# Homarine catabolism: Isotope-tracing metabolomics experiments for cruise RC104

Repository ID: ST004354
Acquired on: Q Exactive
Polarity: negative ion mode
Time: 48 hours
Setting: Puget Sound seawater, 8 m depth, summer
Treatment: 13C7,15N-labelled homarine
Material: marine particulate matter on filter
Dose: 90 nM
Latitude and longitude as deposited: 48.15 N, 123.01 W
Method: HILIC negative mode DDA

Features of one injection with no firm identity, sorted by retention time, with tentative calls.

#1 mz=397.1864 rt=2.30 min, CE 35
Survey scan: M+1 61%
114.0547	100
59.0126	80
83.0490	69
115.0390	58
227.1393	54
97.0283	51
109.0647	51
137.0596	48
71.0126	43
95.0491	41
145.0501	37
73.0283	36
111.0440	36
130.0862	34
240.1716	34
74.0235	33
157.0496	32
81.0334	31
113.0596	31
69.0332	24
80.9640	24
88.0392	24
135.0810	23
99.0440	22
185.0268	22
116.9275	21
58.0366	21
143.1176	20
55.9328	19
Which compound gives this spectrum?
Low-mass fragments fit 115.0390 C5H7O3-, 114.0547 C5H8NO2-, 111.0440 C6H7O2-, 109.0647 C7H9O-, 95.0491 C6H7O-, 73.0283 C3H5O2-, 71.0126 C3H3O2-, 59.0126 C2H3O2-.

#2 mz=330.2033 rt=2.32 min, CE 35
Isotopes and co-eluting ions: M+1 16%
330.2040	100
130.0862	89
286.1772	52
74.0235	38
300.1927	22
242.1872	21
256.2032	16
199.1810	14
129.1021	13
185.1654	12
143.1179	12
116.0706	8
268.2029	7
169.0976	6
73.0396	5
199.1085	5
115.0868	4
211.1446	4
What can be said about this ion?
Low-mass fragments fit 143.1179 C7H15N2O-, 130.0862 C6H12NO2-, 129.1021 C6H13N2O-, 116.0706 C5H10NO2-, 74.0235 C2H4NO2-, 73.0396 C2H5N2O-.

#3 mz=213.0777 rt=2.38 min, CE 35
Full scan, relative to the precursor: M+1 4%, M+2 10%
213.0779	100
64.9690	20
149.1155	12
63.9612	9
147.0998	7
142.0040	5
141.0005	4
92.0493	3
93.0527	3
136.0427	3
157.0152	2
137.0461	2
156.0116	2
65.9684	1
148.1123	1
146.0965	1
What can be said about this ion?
Low-mass fragments fit 148.1123 C10H14N-, 92.0493 C6H6N-.

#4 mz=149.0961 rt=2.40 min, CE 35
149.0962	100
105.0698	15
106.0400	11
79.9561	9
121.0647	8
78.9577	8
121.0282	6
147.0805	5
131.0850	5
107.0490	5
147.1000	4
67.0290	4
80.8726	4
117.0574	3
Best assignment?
Losses from the precursor: H2O to 131.0850, C2H4 to 121.0647, C3H6 to 107.0490. Low-mass fragments fit 131.0850 C10H11-, 121.0647 C8H9O-, 107.0490 C7H7O-, 106.0400 C5H4N3-, 105.0698 C8H9-. The spectrum may be mixed.

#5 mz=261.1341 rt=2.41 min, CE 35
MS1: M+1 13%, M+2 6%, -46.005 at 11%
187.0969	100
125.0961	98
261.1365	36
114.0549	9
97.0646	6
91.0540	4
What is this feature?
Main product ions: 125.0961 C8H13O-, 97.0646 C6H9O-, 91.0540 C7H7-. Composition C12H21O6-; not identified further.

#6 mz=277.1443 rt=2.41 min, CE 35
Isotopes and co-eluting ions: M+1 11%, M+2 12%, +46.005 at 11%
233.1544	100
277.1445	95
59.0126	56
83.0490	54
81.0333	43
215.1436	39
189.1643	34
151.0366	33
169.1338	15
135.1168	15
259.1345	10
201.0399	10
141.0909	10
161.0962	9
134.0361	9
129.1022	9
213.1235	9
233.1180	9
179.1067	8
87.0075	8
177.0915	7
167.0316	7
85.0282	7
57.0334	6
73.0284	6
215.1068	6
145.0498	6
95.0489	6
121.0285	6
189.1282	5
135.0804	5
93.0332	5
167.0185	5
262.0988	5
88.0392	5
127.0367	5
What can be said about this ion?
Low-mass fragments fit 141.0909 C8H13O2-, 135.1168 C10H15-, 129.1022 C6H13N2O-, 87.0075 C3H3O3-, 85.0282 C4H5O2-, 73.0284 C3H5O2-, 59.0126 C2H3O2-, 57.0334 C3H5O-.

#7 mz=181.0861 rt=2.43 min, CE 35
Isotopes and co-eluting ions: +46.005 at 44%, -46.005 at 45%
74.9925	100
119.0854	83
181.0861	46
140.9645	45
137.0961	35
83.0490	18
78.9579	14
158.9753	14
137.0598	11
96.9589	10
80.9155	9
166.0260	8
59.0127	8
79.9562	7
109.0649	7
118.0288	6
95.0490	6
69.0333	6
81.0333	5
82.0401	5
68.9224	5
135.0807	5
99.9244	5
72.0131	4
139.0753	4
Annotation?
Best ion formula, uncertain: C10H13O3-. May be an in-source fragment.

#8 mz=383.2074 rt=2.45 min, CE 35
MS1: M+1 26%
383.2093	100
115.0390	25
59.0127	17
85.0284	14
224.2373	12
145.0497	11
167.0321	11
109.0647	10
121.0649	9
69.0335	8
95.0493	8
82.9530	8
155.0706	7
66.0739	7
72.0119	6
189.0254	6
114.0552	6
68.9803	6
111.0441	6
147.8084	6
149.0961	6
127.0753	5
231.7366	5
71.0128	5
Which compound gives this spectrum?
Low-mass fragments fit 155.0706 C8H11O3-, 121.0649 C8H9O-, 115.0390 C5H7O3-, 114.0552 C5H8NO2-, 109.0647 C7H9O-, 95.0493 C6H7O-, 85.0284 C4H5O2-, 59.0127 C2H3O2-.
